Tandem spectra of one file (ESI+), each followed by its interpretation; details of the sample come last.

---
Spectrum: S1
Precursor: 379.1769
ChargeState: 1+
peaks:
  187.1118: 33  # C13H15O+ (C7H12O6 lost)
  199.1118: 39  # C14H15O+ (C6H12O6 lost)
  215.1070: 39  # C14H15O2+ (C6H12O5 lost)
  227.1069: 42  # C15H15O2+ (C5H12O5 lost)
  229.1222: 38  # C15H17O2+ (C5H10O5 lost)
  241.1225: 45  # C16H17O2+ (C4H10O5 lost)
  243.1384: 43  # C16H19O2+ (C4H8O5 lost)
  245.1174: 39  # C15H17O3+ (C5H10O4 lost)
  257.1176: 33  # C16H17O3+ (C4H10O4 lost)
  259.1333: 51  # C16H19O3+ (C4H8O4 lost)
  273.1485: 39  # C17H21O3+ (C3H6O4 lost)
  285.1488: 34  # C18H21O3+ (C2H6O4 lost)
  287.1277: 53  # C17H19O4+ (C3H8O3 lost)
  301.1436: 58  # C18H21O4+ (C2H6O3 lost)
  303.1587: 40  # C18H23O4+ (C2H4O3 lost)
  317.1735: 33
  319.1519: 49
  347.1484: 53  # C19H23O6+ (CH4O lost)
  361.1641: 34  # C20H25O6+ (H2O lost)
  377.1563: 47
  377.1956: 53
  379.1745: 100  # C20H27O7+ (precursor)
Call: Likely formula C20H26O7 ([M+H]+, ion C20H27O7+). Estimated probability 0.84. RT = 8.6 min

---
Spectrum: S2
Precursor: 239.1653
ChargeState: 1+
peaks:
  93.0705: 38  # C7H9+ (C7H14O3 lost)
  95.0861: 51  # C7H11+ (C7H12O3 lost)
  107.0860: 42  # C8H11+ (C6H12O3 lost)
  109.0652: 97  # C7H9O+ (C7H14O2 lost)
  109.1016: 45  # C8H13+ (C6H10O3 lost)
  119.0858: 59  # C9H11+ (C5H12O3 lost)
  121.1015: 48  # C9H13+ (C5H10O3 lost)
  133.1014: 52  # C10H13+ (C4H10O3 lost)
  135.1170: 96  # C10H15+ (C4H8O3 lost)
  161.0962: 39  # C11H13O+ (C3H10O2 lost)
  163.1119: 56  # C11H15O+ (C3H8O2 lost)
  175.1483: 69  # C13H19+ (CH2O2 + H2O lost)
  179.1068: 65  # C11H15O2+ (C3H8O lost)
  181.1014: 42
  195.0809: 50
  195.1170: 45
  207.1018: 44
  207.1382: 68  # C13H19O2+ (CH4O lost)
  211.1119: 63
  237.1274: 42
  237.1487: 40
  239.1643: 100  # C14H23O3+ (precursor)
Call: Likely formula C14H22O3 ([M+H]+, ion C14H23O3+). This scan alone may not settle the call. Estimated probability 0.81. RT = 8.5 min

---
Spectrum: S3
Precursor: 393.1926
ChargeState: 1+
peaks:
  95.0861: 35  # C7H11+
  107.0861: 37  # C8H11+
  119.0858: 37  # C9H11+
  171.1167: 42  # C13H15+
  215.1071: 43  # C14H15O2+ (C7H14O5 lost)
  227.1066: 46  # C15H15O2+ (C6H14O5 lost)
  229.1230: 42  # C15H17O2+ (C6H12O5 lost)
  241.1224: 39  # C16H17O2+ (C5H12O5 lost)
  245.1176: 42  # C15H17O3+ (C6H12O4 lost)
  255.1383: 43  # C17H19O2+ (C4H10O5 lost)
  273.1132: 41  # C16H17O4+ (C5H12O3 lost)
  301.1432: 50  # C18H21O4+ (C3H8O3 lost)
  315.1589: 60  # C19H23O4+ (C2H6O3 lost)
  319.1532: 43  # C18H23O5+ (C3H6O2 lost)
  333.1682: 58
  343.1547: 36  # C20H23O5+ (CH6O2 lost)
  360.2539: 46
  361.1262: 37
  361.1645: 66  # C20H25O6+ (CH4O lost)
  375.1793: 41  # C21H27O6+ (H2O lost)
  391.2079: 71
  393.1904: 100  # C21H29O7+ (precursor)
Call: Ion formula probably C21H29O7+. Estimated probability 0.84. RT = 8.5 min

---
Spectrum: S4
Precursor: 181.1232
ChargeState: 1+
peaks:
  81.0705: 4  # C6H9+ (C5H8O2 lost)
  93.0704: 8  # C7H9+ (C4H8O2 lost)
  95.0861: 9  # C7H11+ (C4H6O2 lost)
  97.9693: 4
  107.0860: 9  # C8H11+ (C3H6O2 lost)
  109.0652: 4  # C7H9O+ (C4H8O lost)
  113.9640: 23
  119.0859: 5  # C9H11+ (C2H6O2 lost)
  121.0651: 10  # C8H9O+ (C3H8O lost)
  121.1015: 19  # C9H13+ (C2H4O2 lost)
  123.0807: 13  # C8H11O+ (C3H6O lost)
  123.1171: 3  # C9H15+ (C2H2O2 lost)
  135.0806: 4  # C9H11O+ (C2H6O lost)
  135.1170: 14  # C10H15+ (CH2O2 lost)
  139.0755: 6  # C8H11O2+ (C3H6 lost)
  141.9588: 10
  145.1014: 5  # C11H13+ (2 H2O lost)
  149.0598: 5
  159.9693: 4
  163.1118: 23  # C11H15O+ (H2O lost)
  179.1069: 5
  181.1224: 100  # C11H17O2+ (precursor)
Call: Likely formula C11H16O2 ([M+H]+, ion C11H17O2+). Estimated probability 0.78. RT = 8.5 min

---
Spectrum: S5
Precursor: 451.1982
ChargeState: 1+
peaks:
  107.0860: 13  # C8H11+
  123.0807: 15  # C8H11O+
  189.0906: 13  # C12H13O2+
  211.1111: 14  # C15H15O+
  239.1069: 17  # C16H15O2+
  257.1171: 15  # C16H17O3+ (C7H14O6 lost)
  271.1326: 14  # C17H19O3+ (C6H12O6 lost)
  285.1477: 15  # C18H21O3+ (C5H10O6 lost)
  288.2899: 26
  299.1271: 19  # C18H19O4+ (C5H12O5 lost)
  313.1425: 14  # C19H21O4+ (C4H10O5 lost)
  315.1593: 15  # C19H23O4+ (C4H8O5 lost)
  325.1435: 14  # C20H21O4+ (C3H10O5 lost)
  341.1388: 15  # C20H21O5+ (C3H10O4 lost)
  357.1690: 14  # C21H25O5+ (C2H6O4 lost)
  375.1799: 15  # C21H27O6+ (C2H4O3 lost)
  401.1602: 14  # C22H25O7+ (CH6O2 lost)
  403.1765: 16  # C22H27O7+ (CH4O2 lost)
  419.1700: 19  # C22H27O8+ (CH4O lost)
  449.1798: 26
  449.2165: 23
  451.1950: 100  # C23H31O9+ (precursor)
Call: Ion formula probably C23H31O9+. Estimated probability 0.70. RT = 8.6 min

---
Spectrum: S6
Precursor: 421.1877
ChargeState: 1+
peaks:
  73.0291: 15  # C3H5O2+
  94.0657: 14
  107.0859: 12  # C8H11+
  138.0552: 14
  199.1120: 12  # C14H15O+
  241.1223: 12  # C16H17O2+ (C6H12O6 lost)
  255.1015: 11  # C16H15O3+ (C6H14O5 lost)
  255.1378: 12  # C17H19O2+ (C5H10O6 lost)
  283.1328: 13  # C18H19O3+ (C4H10O5 lost)
  288.2899: 100
  289.2934: 16
  301.1428: 12  # C18H21O4+ (C4H8O4 lost)
  327.1590: 11  # C20H23O4+ (C2H6O4 lost)
  329.1382: 17  # C19H21O5+ (C3H8O3 lost)
  343.1537: 12  # C20H23O5+ (C2H6O3 lost)
  345.1696: 12  # C20H25O5+ (C2H4O3 lost)
  361.1640: 11  # C20H25O6+ (C2H4O2 lost)
  389.1609: 17  # C21H25O7+ (CH4O lost)
  403.1772: 11  # C22H27O7+ (H2O lost)
  419.1675: 17
  419.2036: 17
  421.1860: 57  # C22H29O8+ (precursor)
Call: Ion formula probably C22H29O8+. Estimated probability 0.79. RT = 8.5 min.
Structure candidates for C22H28O8 [M+H]+, most likely first: 0.12 COC(=O)C(CC=O)C1(C)CCC2C(=O)OC(c3ccoc3)CC2(C)C1C(=O)OC; 0.88 none of these

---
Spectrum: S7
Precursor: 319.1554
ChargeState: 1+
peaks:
  107.0860: 20  # C8H11+
  145.1014: 21  # C11H13+ (C7H10O5 lost)
  157.1014: 22  # C12H13+ (C6H10O5 lost)
  171.1170: 27  # C13H15+ (C5H8O5 lost)
  173.0964: 21  # C12H13O+ (C6H10O4 lost)
  185.0963: 23  # C13H13O+ (C5H10O4 lost)
  187.1119: 24  # C13H15O+ (C5H8O4 lost)
  199.1120: 29  # C14H15O+ (C4H8O4 lost)
  201.0912: 21  # C13H13O2+ (C5H10O3 lost)
  213.1276: 24  # C15H17O+ (C3H6O4 lost)
  215.1070: 24  # C14H15O2+ (C4H8O3 lost)
  217.1227: 21  # C14H17O2+ (C4H6O3 lost)
  227.1069: 26  # C15H15O2+ (C3H8O3 lost)
  241.1225: 22  # C16H17O2+ (C2H6O3 lost)
  243.1380: 25  # C16H19O2+ (C2H4O3 lost)
  245.1177: 25  # C15H17O3+ (C3H6O2 lost)
  259.0963: 21  # C15H15O4+ (C3H8O lost)
  259.1331: 48  # C16H19O3+ (C2H4O2 lost)
  287.1280: 29  # C17H19O4+ (CH4O lost)
  289.1799: 30
  317.1742: 33
  319.1535: 100  # C18H23O5+ (precursor)
Call: Likely formula C18H22O5 ([M+H]+, ion C18H23O5+). Estimated probability 0.85. RT = 8.5 min

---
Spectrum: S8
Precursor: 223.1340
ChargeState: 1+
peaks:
  81.0705: 38  # C6H9+ (C7H10O3 lost)
  93.0705: 38  # C7H9+ (C6H10O3 lost)
  95.0497: 86  # C6H7O+ (C7H12O2 lost)
  105.0704: 35  # C8H9+ (C5H10O3 lost)
  107.0860: 41  # C8H11+ (C5H8O3 lost)
  119.0859: 42  # C9H11+ (C4H8O3 lost)
  121.1015: 41  # C9H13+ (C4H6O3 lost)
  133.1014: 38  # C10H13+ (C3H6O3 lost)
  145.1014: 47  # C11H13+ (C2H6O3 lost)
  147.1170: 57  # C11H15+ (C2H4O3 lost)
  149.0963: 53  # C10H13O+ (C3H6O2 lost)
  161.0963: 42  # C11H13O+ (C2H6O2 lost)
  161.1326: 35  # C12H17+ (CH2O3 lost)
  163.0756: 31  # C10H11O2+ (C3H8O lost)
  163.1119: 73  # C11H15O+ (C2H4O2 lost)
  165.0912: 36  # C10H13O2+ (C3H6O lost)
  191.1069: 49  # C12H15O2+ (CH4O lost)
  193.1225: 38  # C12H17O2+ (CH2O lost)
  197.1538: 46
  207.1382: 92
  221.1175: 49
  223.1330: 100  # C13H19O3+ (precursor)
Call: The ion is C13H19O3+. Estimated probability 1.00. RT = 8.4 min

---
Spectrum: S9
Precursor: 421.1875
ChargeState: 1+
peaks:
  94.0658: 21
  227.1069: 15  # C15H15O2+ (C7H14O6 lost)
  229.1225: 15  # C15H17O2+ (C7H12O6 lost)
  241.1228: 17  # C16H17O2+ (C6H12O6 lost)
  255.1388: 15  # C17H19O2+ (C5H10O6 lost)
  269.1177: 18  # C17H17O3+ (C5H12O5 lost)
  283.1332: 18  # C18H19O3+ (C4H10O5 lost)
  285.1482: 15  # C18H21O3+ (C4H8O5 lost)
  288.2897: 55
  299.1273: 14  # C18H19O4+ (C4H10O4 lost)
  301.1431: 21  # C18H21O4+ (C4H8O4 lost)
  313.1432: 16  # C19H21O4+ (C3H8O4 lost)
  327.1584: 16  # C20H23O4+ (C2H6O4 lost)
  329.1380: 18  # C19H21O5+ (C3H8O3 lost)
  343.1537: 18  # C20H23O5+ (C2H6O3 lost)
  345.1700: 21  # C20H25O5+ (C2H4O3 lost)
  361.1628: 16
  371.1477: 14  # C21H23O6+ (CH6O2 lost)
  389.1593: 30  # C21H25O7+ (CH4O lost)
  419.1684: 22
  419.2051: 23
  421.1846: 100  # C22H29O8+ (precursor)
Call: Ion formula probably C22H29O8+. Estimated probability 0.84. RT = 8.6 min.
Structure candidates for C22H28O8 [M+H]+, most likely first: 0.19 COC(=O)C(CC=O)C1(C)CCC2C(=O)OC(c3ccoc3)CC2(C)C1C(=O)OC; 0.81 none of these

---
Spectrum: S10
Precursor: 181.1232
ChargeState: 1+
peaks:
  79.0548: 5  # C6H7+ (C5H10O2 lost)
  81.0705: 6  # C6H9+ (C5H8O2 lost)
  83.0497: 5  # C5H7O+ (C6H10O lost)
  93.0705: 11  # C7H9+ (C4H8O2 lost)
  95.0861: 13  # C7H11+ (C4H6O2 lost)
  97.0653: 13  # C6H9O+ (C5H8O lost)
  107.0860: 12  # C8H11+ (C3H6O2 lost)
  113.9640: 28
  119.0858: 7  # C9H11+ (C2H6O2 lost)
  121.0651: 11  # C8H9O+ (C3H8O lost)
  121.1015: 25  # C9H13+ (C2H4O2 lost)
  123.0807: 13  # C8H11O+ (C3H6O lost)
  125.0599: 11  # C7H9O2+ (C4H8 lost)
  135.1170: 19  # C10H15+ (CH2O2 lost)
  139.0755: 6  # C8H11O2+ (C3H6 lost)
  141.9588: 12
  145.1013: 7  # C11H13+ (2 H2O lost)
  149.0598: 6
  153.1275: 6  # C10H17O+ (CO lost)
  163.1118: 19  # C11H15O+ (H2O lost)
  179.1068: 6
  181.1224: 100  # C11H17O2+ (precursor)
Call: Likely formula C11H16O2 ([M+H]+, ion C11H17O2+). Estimated probability 0.78. RT = 8.6 min

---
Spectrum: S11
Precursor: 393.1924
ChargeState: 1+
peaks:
  123.0808: 32  # C8H11O+
  161.0963: 36  # C11H13O+
  189.0913: 46  # C12H13O2+
  199.1122: 31  # C14H15O+ (C7H14O6 lost)
  203.1071: 29  # C13H15O2+ (C8H14O5 lost)
  213.0910: 29  # C14H13O2+ (C7H16O5 lost)
  221.1174: 30  # C13H17O3+ (C8H12O4 lost)
  229.1227: 32  # C15H17O2+ (C6H12O5 lost)
  241.1224: 30  # C16H17O2+ (C5H12O5 lost)
  255.1382: 33  # C17H19O2+ (C4H10O5 lost)
  257.1176: 30  # C16H17O3+ (C5H12O4 lost)
  273.1127: 32  # C16H17O4+ (C5H12O3 lost)
  273.1484: 33  # C17H21O3+ (C4H8O4 lost)
  301.1438: 38  # C18H21O4+ (C3H8O3 lost)
  315.1591: 35  # C19H23O4+ (C2H6O3 lost)
  318.2196: 100
  320.2166: 33
  333.1692: 50  # C19H25O5+ (C2H4O2 lost)
  343.1546: 33  # C20H23O5+ (CH6O2 lost)
  361.1642: 44  # C20H25O6+ (CH4O lost)
  375.1799: 37  # C21H27O6+ (H2O lost)
  393.1895: 99  # C21H29O7+ (precursor)
Call: Ion formula probably C21H29O7+. Estimated probability 0.81. RT = 8.6 min

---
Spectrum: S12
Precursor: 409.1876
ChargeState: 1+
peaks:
  171.1169: 40  # C13H15+
  189.0914: 36  # C12H13O2+
  211.1124: 43  # C15H15O+ (C6H14O7 lost)
  215.1070: 45  # C14H15O2+ (C7H14O6 lost)
  227.1066: 43  # C15H15O2+ (C6H14O6 lost)
  229.1227: 38  # C15H17O2+ (C6H12O6 lost)
  255.1386: 38  # C17H19O2+ (C4H10O6 lost)
  257.1171: 47  # C16H17O3+ (C5H12O5 lost)
  271.1333: 48  # C17H19O3+ (C4H10O5 lost)
  273.1490: 36  # C17H21O3+ (C4H8O5 lost)
  299.1279: 51  # C18H19O4+ (C3H10O4 lost)
  301.1435: 38  # C18H21O4+ (C3H8O4 lost)
  315.1587: 44  # C19H23O4+ (C2H6O4 lost)
  317.1378: 50  # C18H21O5+ (C3H8O3 lost)
  331.1531: 64  # C19H23O5+ (C2H6O3 lost)
  333.1683: 41
  349.1622: 41
  359.1490: 41  # C20H23O6+ (CH6O2 lost)
  377.1594: 56  # C20H25O7+ (CH4O lost)
  393.1913: 41
  407.2048: 45
  409.1845: 100  # C21H29O8+ (precursor)
Call: Ion formula probably C21H29O8+. Estimated probability 0.81. RT = 8.5 min

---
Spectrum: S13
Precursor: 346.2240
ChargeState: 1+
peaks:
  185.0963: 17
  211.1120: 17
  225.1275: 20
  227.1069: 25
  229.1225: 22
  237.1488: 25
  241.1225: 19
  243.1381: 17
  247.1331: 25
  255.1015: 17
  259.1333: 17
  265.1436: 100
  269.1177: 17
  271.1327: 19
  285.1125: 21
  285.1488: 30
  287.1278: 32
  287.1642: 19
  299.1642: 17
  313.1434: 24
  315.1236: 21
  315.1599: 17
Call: Likely formula C17H28O6 ([M+NH4]+, ion C17H32NO6+). RT = 8.5 min

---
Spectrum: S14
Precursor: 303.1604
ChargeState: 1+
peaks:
  157.1013: 16  # C12H13+ (C6H10O4 lost)
  171.1170: 18  # C13H15+ (C5H8O4 lost)
  183.1169: 16  # C14H15+ (C4H8O4 lost)
  185.0964: 15  # C13H13O+ (C5H10O3 lost)
  187.1120: 15  # C13H15O+ (C5H8O3 lost)
  199.1119: 19  # C14H15O+ (C4H8O3 lost)
  201.0912: 17  # C13H13O2+ (C5H10O2 lost)
  201.1275: 17  # C14H17O+ (C4H6O3 lost)
  203.1068: 16  # C13H15O2+ (C5H8O2 lost)
  215.1069: 19  # C14H15O2+ (C4H8O2 lost)
  227.1070: 16  # C15H15O2+ (C3H8O2 lost)
  229.1226: 18  # C15H17O2+ (C3H6O2 lost)
  237.1487: 24  # C14H21O3+ (C4H2O lost)
  243.1019: 29  # C15H15O3+ (C3H8O lost)
  243.1381: 37  # C16H19O2+ (C2H4O2 lost)
  245.1175: 32  # C15H17O3+ (C3H6O lost)
  255.1593: 37
  257.1537: 16  # C17H21O2+ (CH2O2 lost)
  271.1328: 16  # C17H19O3+ (CH4O lost)
  301.1433: 15
  301.1798: 15
  303.1585: 100  # C18H23O4+ (precursor)
Call: The ion is C18H23O4+. Estimated probability 0.99. RT = 8.6 min

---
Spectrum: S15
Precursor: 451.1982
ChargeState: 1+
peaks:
  123.0807: 15  # C8H11O+
  135.0807: 14  # C9H11O+
  151.0754: 14  # C9H11O2+
  161.0963: 13  # C11H13O+
  239.1065: 16  # C16H15O2+
  255.1016: 13  # C16H15O3+ (C7H16O6 lost)
  255.1380: 13  # C17H19O2+ (C6H12O7 lost)
  271.1327: 15  # C17H19O3+ (C6H12O6 lost)
  297.1482: 13  # C19H21O3+ (C4H10O6 lost)
  299.1277: 14  # C18H19O4+ (C5H12O5 lost)
  313.1434: 18  # C19H21O4+ (C4H10O5 lost)
  357.1702: 13  # C21H25O5+ (C2H6O4 lost)
  359.1478: 15  # C20H23O6+ (C3H8O3 lost)
  401.1594: 16  # C22H25O7+ (CH6O2 lost)
  403.1754: 13  # C22H27O7+ (CH4O2 lost)
  417.1904: 14
  419.1696: 21  # C22H27O8+ (CH4O lost)
  433.1850: 14  # C23H29O8+ (H2O lost)
  435.2019: 16
  449.1787: 35
  449.2151: 25
  451.1944: 100  # C23H31O9+ (precursor)
Call: Likely formula C23H30O9 ([M+H]+, ion C23H31O9+). Estimated probability 0.83. RT = 8.5 min

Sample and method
Listed for the study as a whole: Synechococcus, environmental samples
Acquired on: Q Exactive HF-X
Preparation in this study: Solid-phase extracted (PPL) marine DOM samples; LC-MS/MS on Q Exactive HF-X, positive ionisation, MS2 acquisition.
Method: positive mode, MS2, Q Exactive HF-X
Study: DOM Interlab-LCMS 2021 - lab 18
Tags: DOM, Interlab LCMS
MassIVE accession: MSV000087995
